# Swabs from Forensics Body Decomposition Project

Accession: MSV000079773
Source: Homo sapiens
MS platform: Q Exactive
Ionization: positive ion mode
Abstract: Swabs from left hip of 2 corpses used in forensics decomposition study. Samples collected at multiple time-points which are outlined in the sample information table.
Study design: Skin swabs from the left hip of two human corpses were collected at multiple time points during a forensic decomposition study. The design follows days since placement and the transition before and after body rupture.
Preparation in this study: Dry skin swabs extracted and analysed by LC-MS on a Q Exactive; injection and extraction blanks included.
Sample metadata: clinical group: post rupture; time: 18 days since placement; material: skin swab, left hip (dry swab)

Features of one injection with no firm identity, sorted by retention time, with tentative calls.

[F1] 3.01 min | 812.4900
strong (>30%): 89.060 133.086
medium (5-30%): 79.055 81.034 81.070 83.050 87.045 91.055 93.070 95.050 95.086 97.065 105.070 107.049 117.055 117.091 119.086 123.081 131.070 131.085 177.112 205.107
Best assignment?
Fragments with one fitting formula: 131.085 C10H11+, 131.070 C6H11O3+, 123.081 C8H11O+, 119.086 C9H11+, 117.091 C6H13O2+, 117.055 C5H9O3+, 107.049 C7H7O+, 105.070 C8H9+, 97.065 C6H9O+, 95.086 C7H11+, 95.050 C6H7O+, 93.070 C7H9+, 91.055 C7H7+, 89.060 C4H9O2+, 87.045 C4H7O2+, 83.050 C5H7O+, 81.070 C6H9+, 81.034 C5H5O+, 79.055 C6H7+. Often a marker: 89.060 (polyethylene glycol unit); isomers are possible.

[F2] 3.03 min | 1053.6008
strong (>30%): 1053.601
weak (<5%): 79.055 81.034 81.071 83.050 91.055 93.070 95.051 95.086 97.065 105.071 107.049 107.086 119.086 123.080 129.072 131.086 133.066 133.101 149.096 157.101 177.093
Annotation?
[M+Na]+ of C46H94O24; best candidate, uncertain: OCCOCCOCCOCCOCCOCCOCCOCCOCCOCCOCCOCCOCCOCCOCCOCCOCCOCCOCCOCCOCCOCCOCCO. This ion alone may not settle the call. (p = 0.56).
Assigned peaks: 79.055 C6H7+ | 81.034 C5H5O+ | 83.050 C5H7O+ | 91.055 C7H7+ | 93.070 C7H9+ | 95.086 C7H11+ | 97.065 C6H9O+ | 107.049 C7H7O+ | 107.086 C8H11+ | 119.086 C9H11+ | 123.080 C8H11O+ | 131.086 C10H11+ | 133.101 C10H13+ | 149.096 C10H13O+ | 157.101 C12H13+ | 1053.601 C46H94NaO24+ (precursor)

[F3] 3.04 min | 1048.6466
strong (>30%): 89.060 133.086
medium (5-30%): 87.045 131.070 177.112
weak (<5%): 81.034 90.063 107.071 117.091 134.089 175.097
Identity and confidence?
[M+NH4]+ of C46H94O24; best candidate, uncertain: OCCOCCOCCOCCOCCOCCOCCOCCOCCOCCOCCOCCOCCOCCOCCOCCOCCOCCOCCOCCOCCOCCOCCO. A better scan would help confirm this. (p = 0.56).
Structure candidates for C46H94O24 [M+NH4]+, most likely first: OCCOCCOCCOCCOCCOCCOCCOCCOCCOCCOCCOCCOCCOCCOCCOCCOCCOCCOCCOCCOCCOCCOCCO: 0.56 | not listed: 0.44
Assigned peaks: 87.045 C4H7O2+ | 89.060 C4H9O2+ | 131.070 C6H11O3+ | 133.086 C6H13O3+ | 175.097 C8H15O4+ | 177.112 C8H17O4+

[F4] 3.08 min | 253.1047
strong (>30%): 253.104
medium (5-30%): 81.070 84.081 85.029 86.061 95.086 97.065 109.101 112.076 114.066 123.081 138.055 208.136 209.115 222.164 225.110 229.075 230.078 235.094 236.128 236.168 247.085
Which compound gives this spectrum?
Precursor loses H2O to 235.094, CO to 225.110, CO2 to 209.115. Fragments with one fitting formula: 123.081 C8H11O+, 114.066 C4H8N3O+, 112.076 C6H10NO+, 109.101 C8H13+, 97.065 C6H9O+, 95.086 C7H11+, 86.061 C4H8NO+, 85.029 C4H5O2+, 84.081 C5H10N+, 81.070 C6H9+. Often a marker: 84.081 (lysine or pipecolate immonium); isomers are possible.

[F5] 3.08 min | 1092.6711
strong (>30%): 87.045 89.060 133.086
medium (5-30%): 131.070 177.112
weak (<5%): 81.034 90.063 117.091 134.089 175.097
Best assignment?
Likely OCCOCCOCCOCCOCCOCCOCCOCCOCCOCCOCCOCCOCCOCCOCCOCCOCCOCCOCCOCCOCCOCCOCCOCCO (C48H98O25, [M+NH4]+). (p = 0.70).
Structure candidates for C48H98O25 [M+NH4]+, most likely first: OCCOCCOCCOCCOCCOCCOCCOCCOCCOCCOCCOCCOCCOCCOCCOCCOCCOCCOCCOCCOCCOCCOCCOCCO: 0.70 | not listed: 0.30
Assigned peaks: 81.034 C5H5O+ | 87.045 C4H7O2+ | 89.060 C4H9O2+ from *CCOCCO | 131.070 C6H11O3+ | 133.086 C6H13O3+ from *CCOCCOCCO | 175.097 C8H15O4+ | 177.112 C8H17O4+ from *CCOCCOCCOCCO

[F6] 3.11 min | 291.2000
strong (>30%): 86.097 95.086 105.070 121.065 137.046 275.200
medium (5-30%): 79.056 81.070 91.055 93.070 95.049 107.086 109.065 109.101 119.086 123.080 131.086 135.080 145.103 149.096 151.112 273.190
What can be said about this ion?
Precursor loses H2O to 273.190. Fragments with one fitting formula: 91.055 C7H7+, 86.097 C5H12N+, 81.070 C6H9+. Often a marker: 91.055 (benzyl or tropylium), 86.097 (leucine or isoleucine immonium); isomers are possible.

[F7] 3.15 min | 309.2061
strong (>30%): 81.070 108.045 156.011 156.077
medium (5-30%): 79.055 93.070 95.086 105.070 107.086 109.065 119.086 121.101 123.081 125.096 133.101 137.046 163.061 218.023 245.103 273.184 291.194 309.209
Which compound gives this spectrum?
The ion is C18H29O4+.

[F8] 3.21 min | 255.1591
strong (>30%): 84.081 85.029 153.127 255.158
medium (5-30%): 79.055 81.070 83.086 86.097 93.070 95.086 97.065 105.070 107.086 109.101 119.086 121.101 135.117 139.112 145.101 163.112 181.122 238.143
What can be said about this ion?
Precursor loses C6H10O4 to 109.101. Fragments with one fitting formula: 135.117 C10H15+, 119.086 C9H11+, 109.101 C8H13+, 107.086 C8H11+, 105.070 C8H9+, 97.065 C6H9O+, 95.086 C7H11+, 93.070 C7H9+, 86.097 C5H12N+, 85.029 C4H5O2+, 84.081 C5H10N+, 83.086 C6H11+, 81.070 C6H9+, 79.055 C6H7+. Often a marker: 84.081 (lysine or pipecolate immonium); isomers are possible.

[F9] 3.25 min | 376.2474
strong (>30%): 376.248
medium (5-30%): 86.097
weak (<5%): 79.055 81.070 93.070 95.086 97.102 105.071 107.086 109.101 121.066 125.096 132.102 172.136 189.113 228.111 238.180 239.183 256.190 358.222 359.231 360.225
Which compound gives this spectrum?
Best ion formula, uncertain: C22H34NO4+. (p = 0.86).
Assigned peaks: 79.055 C6H7+ | 81.070 C6H9+ | 86.097 C5H12N+ | 93.070 C7H9+ | 95.086 C7H11+ | 97.102 C7H13+ | 107.086 C8H11+ | 109.101 C8H13+ | 125.096 C8H13O+ | 132.102 C6H14NO2+ | 189.113 C9H17O4+ (loss of C13H17N) | 238.180 C14H24NO2+ (loss of C8H10O2) | 256.190 C14H26NO3+ (loss of C8H8O) | 376.248 C22H34NO4+ (precursor)

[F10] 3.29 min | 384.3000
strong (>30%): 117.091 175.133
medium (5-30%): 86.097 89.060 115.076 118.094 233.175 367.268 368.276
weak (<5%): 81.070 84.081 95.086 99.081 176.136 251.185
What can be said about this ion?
Fragments with one fitting formula: 117.091 C6H13O2+, 115.076 C6H11O2+, 89.060 C4H9O2+, 86.097 C5H12N+.

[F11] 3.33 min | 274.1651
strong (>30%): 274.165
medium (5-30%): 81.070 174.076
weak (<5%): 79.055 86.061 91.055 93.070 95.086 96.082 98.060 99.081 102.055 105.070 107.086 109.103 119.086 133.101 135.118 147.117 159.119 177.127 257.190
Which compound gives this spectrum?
Candidate ion formulas, none certain: C13H24NO5+ 0.67. The first would be C13H23NO5 as [M+H]+. If C13H24NO5+: assigned ions: 177.127 C12H17O+, 174.076 C7H12NO4+, 147.117 C11H15+, 133.101 C10H13+, 119.086 C9H11+, 107.086 C8H11+, 105.070 C8H9+, 102.055 C4H8NO2+, 99.081 C6H11O+, 98.060 C5H8NO+, 95.086 C7H11+, 93.070 C7H9+, 91.055 C7H7+, 86.061 C4H8NO+, 81.070 C6H9+, 79.055 C6H7+.

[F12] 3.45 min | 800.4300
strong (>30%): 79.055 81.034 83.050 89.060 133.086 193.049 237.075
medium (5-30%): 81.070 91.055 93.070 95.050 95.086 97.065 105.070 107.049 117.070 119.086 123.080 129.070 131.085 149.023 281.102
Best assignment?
Fragments with one fitting formula: 131.085 C10H11+, 129.070 C10H9+, 123.080 C8H11O+, 119.086 C9H11+, 117.070 C9H9+, 107.049 C7H7O+, 105.070 C8H9+, 97.065 C6H9O+, 95.086 C7H11+, 95.050 C6H7O+, 93.070 C7H9+, 91.055 C7H7+, 89.060 C4H9O2+, 83.050 C5H7O+, 81.070 C6H9+, 81.034 C5H5O+, 79.055 C6H7+. Often a marker: 91.055 (benzyl or tropylium), 89.060 (polyethylene glycol unit); isomers are possible.

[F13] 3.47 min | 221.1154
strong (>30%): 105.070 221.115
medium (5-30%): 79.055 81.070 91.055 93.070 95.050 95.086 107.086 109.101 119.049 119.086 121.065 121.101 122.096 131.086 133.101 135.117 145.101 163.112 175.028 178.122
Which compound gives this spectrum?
Fragments with one fitting formula: 145.101 C11H13+, 135.117 C10H15+, 133.101 C10H13+, 131.086 C10H11+, 119.086 C9H11+, 109.101 C8H13+, 107.086 C8H11+, 95.086 C7H11+, 95.050 C6H7O+, 93.070 C7H9+, 81.070 C6H9+, 79.055 C6H7+.

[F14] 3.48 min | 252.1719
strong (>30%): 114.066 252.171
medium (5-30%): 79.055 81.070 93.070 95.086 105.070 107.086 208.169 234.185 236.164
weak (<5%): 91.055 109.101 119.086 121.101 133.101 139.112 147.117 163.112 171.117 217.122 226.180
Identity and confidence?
Fragments with one fitting formula: 147.117 C11H15+, 114.066 C4H8N3O+, 109.101 C8H13+, 107.086 C8H11+, 105.070 C8H9+, 95.086 C7H11+, 93.070 C7H9+, 81.070 C6H9+, 79.055 C6H7+.

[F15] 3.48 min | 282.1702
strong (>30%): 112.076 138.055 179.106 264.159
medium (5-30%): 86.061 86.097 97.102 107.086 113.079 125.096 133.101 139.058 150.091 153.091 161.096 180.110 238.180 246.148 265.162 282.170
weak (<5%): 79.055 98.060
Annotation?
Best ion formula, uncertain: C15H24NO4+. This spectrum alone may not be enough to confirm it. (p = 0.59).
Assigned peaks: 79.055 C6H7+ | 86.061 C4H8NO+ (loss of C11H16O3) | 86.097 C5H12N+ (loss of C10H12O4) | 97.102 C7H13+ (loss of C8H11NO4) | 98.060 C5H8NO+ (loss of C10H16O3) | 107.086 C8H11+ (loss of C7H13NO4) | 112.076 C6H10NO+ (loss of C9H14O3) | 125.096 C8H13O+ (loss of C7H11NO3) | 133.101 C10H13+ (loss of C5H11NO4) | 138.055 C7H8NO2+ (loss of C8H16O2) | 150.091 C9H12NO+ (loss of C6H12O3) | 153.091 C9H13O2+ (loss of C6H11NO2) | 161.096 C11H13O+ (loss of C4H11NO3) | 179.106 C11H15O2+ (loss of C4H9NO2) | 238.180 C14H24NO2+ (loss of CO2) | 246.148 C15H20NO2+ (loss of 2 H2O) | 264.159 C15H22NO3+ (loss of H2O) | 282.170 C15H24NO4+ (precursor)

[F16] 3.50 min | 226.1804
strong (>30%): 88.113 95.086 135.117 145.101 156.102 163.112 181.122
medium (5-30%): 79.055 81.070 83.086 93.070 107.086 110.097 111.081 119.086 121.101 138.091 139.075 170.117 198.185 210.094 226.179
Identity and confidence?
Best ion formula, uncertain: C13H24NO2+. This ion alone may not settle the call. (p = 0.87).
Assigned peaks: 79.055 C6H7+ (loss of C7H17NO2) | 81.070 C6H9+ (loss of C7H15NO2) | 83.086 C6H11+ (loss of C7H13NO2) | 88.113 C5H14N+ (loss of C8H10O2) | 93.070 C7H9+ (loss of C6H15NO2) | 95.086 C7H11+ (loss of C6H13NO2) | 107.086 C8H11+ (loss of C5H13NO2) | 110.097 C7H12N+ (loss of C6H12O2) | 111.081 C7H11O+ (loss of C6H13NO) | 119.086 C9H11+ (loss of C4H13NO2) | 135.117 C10H15+ (loss of C3H9NO2) | 138.091 C8H12NO+ (loss of C5H12O) | 139.075 C8H11O2+ (loss of C5H13N) | 145.101 C11H13+ (loss of C2H11NO2) | 156.102 C8H14NO2+ (loss of C5H10) | 163.112 C11H15O+ (loss of C2H9NO) | 170.117 C9H16NO2+ (loss of C4H8) | 181.122 C11H17O2+ (loss of C2H7N) | 198.185 C12H24NO+ (loss of CO) | 226.179 C13H24NO2+ (precursor)

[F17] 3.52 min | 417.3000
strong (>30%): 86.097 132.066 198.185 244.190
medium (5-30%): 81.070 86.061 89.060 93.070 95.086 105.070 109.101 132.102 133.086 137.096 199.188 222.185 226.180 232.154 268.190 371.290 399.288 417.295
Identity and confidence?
Fragments with one fitting formula: 133.086 C6H13O3+, 132.066 C5H10NO3+, 109.101 C8H13+, 105.070 C8H9+, 95.086 C7H11+, 93.070 C7H9+, 89.060 C4H9O2+, 86.097 C5H12N+, 86.061 C4H8NO+, 81.070 C6H9+. Often a marker: 89.060 (polyethylene glycol unit), 86.097 (leucine or isoleucine immonium); isomers are possible.

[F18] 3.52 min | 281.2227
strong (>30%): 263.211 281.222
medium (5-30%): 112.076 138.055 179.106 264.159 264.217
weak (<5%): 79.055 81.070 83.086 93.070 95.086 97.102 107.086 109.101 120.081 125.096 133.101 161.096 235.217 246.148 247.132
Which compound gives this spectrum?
Best ion formula, uncertain: C16H29N2O2+. (p = 0.83).
Assigned peaks: 79.055 C6H7+ | 81.070 C6H9+ | 83.086 C6H11+ (loss of C10H18N2O2) | 93.070 C7H9+ (loss of C9H20N2O2) | 95.086 C7H11+ (loss of C9H18N2O2) | 97.102 C7H13+ (loss of C9H16N2O2) | 107.086 C8H11+ (loss of C8H18N2O2) | 109.101 C8H13+ (loss of C8H16N2O2) | 112.076 C6H10NO+ (loss of C10H19NO) | 120.081 C8H10N+ (loss of C8H19NO2) | 125.096 C8H13O+ (loss of C8H16N2O) | 133.101 C10H13+ (loss of C6H16N2O2) | 138.055 C7H8NO2+ (loss of C9H21N) | 179.106 C11H15O2+ (loss of C5H14N2) | 235.217 C15H27N2+ (loss of CH2O2) | 263.211 C16H27N2O+ (loss of H2O) | 281.222 C16H29N2O2+ (precursor)

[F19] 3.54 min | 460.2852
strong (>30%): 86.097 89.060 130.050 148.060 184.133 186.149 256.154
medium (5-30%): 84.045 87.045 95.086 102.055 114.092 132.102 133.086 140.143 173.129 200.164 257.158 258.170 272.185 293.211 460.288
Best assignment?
Fragments with one fitting formula: 173.129 C8H17N2O2+, 140.143 C9H18N+, 133.086 C6H13O3+, 130.050 C5H8NO3+, 114.092 C6H12NO+, 102.055 C4H8NO2+, 95.086 C7H11+, 89.060 C4H9O2+, 87.045 C4H7O2+, 86.097 C5H12N+, 84.045 C4H6NO+. Often a marker: 133.086 (polyethylene glycol unit), 89.060 (polyethylene glycol unit), 86.097 (leucine or isoleucine immonium); isomers are possible.

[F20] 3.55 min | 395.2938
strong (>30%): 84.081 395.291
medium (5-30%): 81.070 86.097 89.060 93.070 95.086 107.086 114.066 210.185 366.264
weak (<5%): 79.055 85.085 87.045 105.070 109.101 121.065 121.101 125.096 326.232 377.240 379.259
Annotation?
Fragments with one fitting formula: 121.065 C8H9O+, 114.066 C4H8N3O+, 109.101 C8H13+, 107.086 C8H11+, 105.070 C8H9+, 95.086 C7H11+, 93.070 C7H9+, 89.060 C4H9O2+, 86.097 C5H12N+, 84.081 C5H10N+, 81.070 C6H9+, 79.055 C6H7+. Often a marker: 84.081 (lysine or pipecolate immonium); isomers are possible.

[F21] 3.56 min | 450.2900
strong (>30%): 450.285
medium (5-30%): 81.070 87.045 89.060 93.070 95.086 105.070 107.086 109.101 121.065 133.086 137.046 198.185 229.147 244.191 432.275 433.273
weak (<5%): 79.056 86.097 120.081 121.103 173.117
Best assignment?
Fragments with one fitting formula: 121.065 C8H9O+, 120.081 C8H10N+, 109.101 C8H13+, 107.086 C8H11+, 105.070 C8H9+, 95.086 C7H11+, 93.070 C7H9+, 89.060 C4H9O2+, 87.045 C4H7O2+, 86.097 C5H12N+, 81.070 C6H9+. Often a marker: 120.081 (phenylalanine immonium), 89.060 (polyethylene glycol unit), 86.097 (leucine or isoleucine immonium); isomers are possible.

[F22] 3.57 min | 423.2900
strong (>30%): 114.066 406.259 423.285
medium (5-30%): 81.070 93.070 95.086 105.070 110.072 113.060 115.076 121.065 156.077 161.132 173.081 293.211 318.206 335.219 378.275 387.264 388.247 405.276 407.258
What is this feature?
Fragments with one fitting formula: 161.132 C12H17+, 156.077 C6H10N3O2+, 121.065 C8H9O+, 115.076 C6H11O2+, 114.066 C4H8N3O+, 113.060 C6H9O2+, 110.072 C5H8N3+, 105.070 C8H9+, 95.086 C7H11+, 93.070 C7H9+, 81.070 C6H9+. Often a marker: 110.072 (histidine immonium); isomers are possible.
